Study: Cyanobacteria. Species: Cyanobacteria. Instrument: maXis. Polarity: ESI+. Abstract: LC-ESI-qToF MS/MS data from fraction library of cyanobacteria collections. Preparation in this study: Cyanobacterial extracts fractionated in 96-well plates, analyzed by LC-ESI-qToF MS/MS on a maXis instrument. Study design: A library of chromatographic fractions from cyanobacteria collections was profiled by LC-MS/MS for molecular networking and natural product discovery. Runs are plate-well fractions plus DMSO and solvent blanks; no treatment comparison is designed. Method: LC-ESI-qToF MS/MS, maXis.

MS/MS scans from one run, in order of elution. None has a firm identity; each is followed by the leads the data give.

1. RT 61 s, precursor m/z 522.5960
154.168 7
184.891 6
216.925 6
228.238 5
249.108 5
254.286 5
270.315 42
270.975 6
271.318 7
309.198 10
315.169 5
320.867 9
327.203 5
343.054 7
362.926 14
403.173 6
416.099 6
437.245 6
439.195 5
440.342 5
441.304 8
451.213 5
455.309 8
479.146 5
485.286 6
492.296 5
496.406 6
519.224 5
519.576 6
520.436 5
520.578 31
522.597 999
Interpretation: Tentative composition C36H76N+.

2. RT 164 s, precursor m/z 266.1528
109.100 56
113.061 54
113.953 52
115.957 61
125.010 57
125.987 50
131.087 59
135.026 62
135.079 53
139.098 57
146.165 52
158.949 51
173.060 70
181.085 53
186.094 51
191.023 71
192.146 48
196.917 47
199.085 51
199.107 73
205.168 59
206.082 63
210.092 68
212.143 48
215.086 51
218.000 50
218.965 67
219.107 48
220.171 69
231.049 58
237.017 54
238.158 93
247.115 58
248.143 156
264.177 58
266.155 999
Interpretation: Tentative composition C18H20NO+. A better scan would help confirm this.

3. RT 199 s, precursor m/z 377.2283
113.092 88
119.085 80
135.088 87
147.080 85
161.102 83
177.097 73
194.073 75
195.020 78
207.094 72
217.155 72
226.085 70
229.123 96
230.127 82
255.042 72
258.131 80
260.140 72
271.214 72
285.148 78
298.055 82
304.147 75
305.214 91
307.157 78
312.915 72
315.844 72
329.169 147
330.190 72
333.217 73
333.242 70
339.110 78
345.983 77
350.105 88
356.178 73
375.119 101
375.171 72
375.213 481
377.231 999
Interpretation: Tentative composition C20H34NaO5+. Another ion of the same compound would help confirm this.

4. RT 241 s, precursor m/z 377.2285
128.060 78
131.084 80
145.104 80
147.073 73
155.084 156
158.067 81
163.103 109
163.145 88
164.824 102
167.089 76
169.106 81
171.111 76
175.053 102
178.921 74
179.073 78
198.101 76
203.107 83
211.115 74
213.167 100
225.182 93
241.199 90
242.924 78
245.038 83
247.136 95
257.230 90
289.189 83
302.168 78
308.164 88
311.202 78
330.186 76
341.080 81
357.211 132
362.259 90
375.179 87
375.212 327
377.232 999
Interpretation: Tentative composition C20H34NaO5+. A better scan would help confirm this.

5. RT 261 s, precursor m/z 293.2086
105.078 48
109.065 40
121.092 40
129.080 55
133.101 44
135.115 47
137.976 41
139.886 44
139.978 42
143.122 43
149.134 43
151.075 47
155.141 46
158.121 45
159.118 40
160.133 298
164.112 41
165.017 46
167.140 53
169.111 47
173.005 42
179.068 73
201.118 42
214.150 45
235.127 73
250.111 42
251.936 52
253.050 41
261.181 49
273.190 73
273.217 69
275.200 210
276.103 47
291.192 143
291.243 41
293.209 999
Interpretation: Tentative composition C16H30NaO3+. Another ion of the same compound would help confirm this.

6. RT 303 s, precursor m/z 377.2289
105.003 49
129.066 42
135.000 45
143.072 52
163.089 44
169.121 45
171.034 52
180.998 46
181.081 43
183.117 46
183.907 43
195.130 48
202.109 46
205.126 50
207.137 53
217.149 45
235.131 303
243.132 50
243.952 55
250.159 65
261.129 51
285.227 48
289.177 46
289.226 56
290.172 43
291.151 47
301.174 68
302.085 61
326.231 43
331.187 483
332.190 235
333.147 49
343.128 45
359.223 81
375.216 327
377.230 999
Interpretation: Tentative composition C22H33O5+. A better scan would help confirm this.

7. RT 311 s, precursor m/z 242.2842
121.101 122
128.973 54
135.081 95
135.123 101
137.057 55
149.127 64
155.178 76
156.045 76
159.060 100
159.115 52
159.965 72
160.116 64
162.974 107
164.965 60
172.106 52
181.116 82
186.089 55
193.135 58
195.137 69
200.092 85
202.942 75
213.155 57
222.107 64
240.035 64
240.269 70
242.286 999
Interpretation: Tentative composition C16H36N+.

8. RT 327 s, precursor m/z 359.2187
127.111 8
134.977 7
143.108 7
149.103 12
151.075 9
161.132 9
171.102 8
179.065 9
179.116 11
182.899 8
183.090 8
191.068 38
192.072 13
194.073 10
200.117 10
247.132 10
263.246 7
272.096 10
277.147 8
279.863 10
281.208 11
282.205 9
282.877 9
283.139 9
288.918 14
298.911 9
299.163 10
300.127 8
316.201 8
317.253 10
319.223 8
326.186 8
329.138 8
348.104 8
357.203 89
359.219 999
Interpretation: Tentative composition C20H32NaO4+.

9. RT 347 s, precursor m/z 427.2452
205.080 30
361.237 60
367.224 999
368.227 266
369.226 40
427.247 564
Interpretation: Likely formula C24H36O5 ([M+Na]+, ion C24H36NaO5+).
Assigned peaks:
367.224 C22H32NaO3+ (C2H4O2 lost)
427.247 C24H36NaO5+ precursor

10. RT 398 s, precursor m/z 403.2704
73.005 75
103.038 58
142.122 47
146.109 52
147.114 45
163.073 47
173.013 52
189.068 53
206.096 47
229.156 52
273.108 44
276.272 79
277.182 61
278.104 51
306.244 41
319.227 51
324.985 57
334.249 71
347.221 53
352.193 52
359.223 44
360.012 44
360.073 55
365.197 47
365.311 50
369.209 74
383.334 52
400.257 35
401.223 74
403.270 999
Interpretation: Tentative composition C25H36N2NaO+. Another ion of the same compound would help confirm this.

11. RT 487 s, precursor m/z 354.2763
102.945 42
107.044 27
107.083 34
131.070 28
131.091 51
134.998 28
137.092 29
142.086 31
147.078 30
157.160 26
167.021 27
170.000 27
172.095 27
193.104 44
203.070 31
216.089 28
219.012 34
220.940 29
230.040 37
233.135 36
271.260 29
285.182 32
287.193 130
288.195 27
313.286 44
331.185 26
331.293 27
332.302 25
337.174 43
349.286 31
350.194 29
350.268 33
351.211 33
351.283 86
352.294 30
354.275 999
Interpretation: Composition C22H37NNaO+; not identified further. Another ion of the same compound would help confirm this.

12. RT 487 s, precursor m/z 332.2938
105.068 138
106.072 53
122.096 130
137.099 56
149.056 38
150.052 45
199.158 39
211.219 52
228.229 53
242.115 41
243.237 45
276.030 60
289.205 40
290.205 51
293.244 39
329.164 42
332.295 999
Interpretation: [M+H]+ of C22H37NO; a weak lead is phenylethylamide 331, CCCCCCCCCCCCCC(=O)NCCc1ccccc1 or something close to it.

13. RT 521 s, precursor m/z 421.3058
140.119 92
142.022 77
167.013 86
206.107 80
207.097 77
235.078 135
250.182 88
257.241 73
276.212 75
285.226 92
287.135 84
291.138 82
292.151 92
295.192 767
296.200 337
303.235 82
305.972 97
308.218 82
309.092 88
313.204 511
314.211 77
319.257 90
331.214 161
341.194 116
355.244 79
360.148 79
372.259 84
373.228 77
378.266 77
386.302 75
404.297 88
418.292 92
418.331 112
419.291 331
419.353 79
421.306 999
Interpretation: Tentative composition C27H42NaO2+. Another ion of the same compound would help confirm this. Much of the strong signal is not assigned to this ion.

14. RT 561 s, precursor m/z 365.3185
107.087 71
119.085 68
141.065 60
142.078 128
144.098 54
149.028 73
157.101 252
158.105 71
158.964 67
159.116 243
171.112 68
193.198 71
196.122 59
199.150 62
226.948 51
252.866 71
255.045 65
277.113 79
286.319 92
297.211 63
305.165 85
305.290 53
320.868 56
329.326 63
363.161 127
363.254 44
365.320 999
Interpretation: Tentative composition C27H41+. Another ion of the same compound would help confirm this.

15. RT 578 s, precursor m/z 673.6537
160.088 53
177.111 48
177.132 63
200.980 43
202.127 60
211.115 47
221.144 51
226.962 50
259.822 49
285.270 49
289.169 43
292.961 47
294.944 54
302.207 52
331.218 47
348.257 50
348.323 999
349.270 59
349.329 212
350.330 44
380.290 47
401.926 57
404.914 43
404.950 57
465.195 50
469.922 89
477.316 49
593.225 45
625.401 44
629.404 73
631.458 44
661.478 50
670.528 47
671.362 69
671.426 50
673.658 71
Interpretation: [2M+Na]+ of C21H43NO; a weak lead is N-hexylpentadecanamide, CCCCCCCCCCCCCCC(=O)NCCCCCC or something close to it. Class: Fatty Acyls. Another ion of the same compound would help confirm this.

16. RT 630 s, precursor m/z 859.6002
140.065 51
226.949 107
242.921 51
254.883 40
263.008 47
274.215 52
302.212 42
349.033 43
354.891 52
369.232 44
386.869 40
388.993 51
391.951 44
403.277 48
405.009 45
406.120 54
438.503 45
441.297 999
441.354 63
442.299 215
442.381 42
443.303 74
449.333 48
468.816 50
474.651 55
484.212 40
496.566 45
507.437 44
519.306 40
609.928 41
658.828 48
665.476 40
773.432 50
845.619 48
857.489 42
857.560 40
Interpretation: Composition C52H84NaO8+; not identified further. A better scan would help confirm this.
Assigned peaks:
403.277 C23H40NaO4+
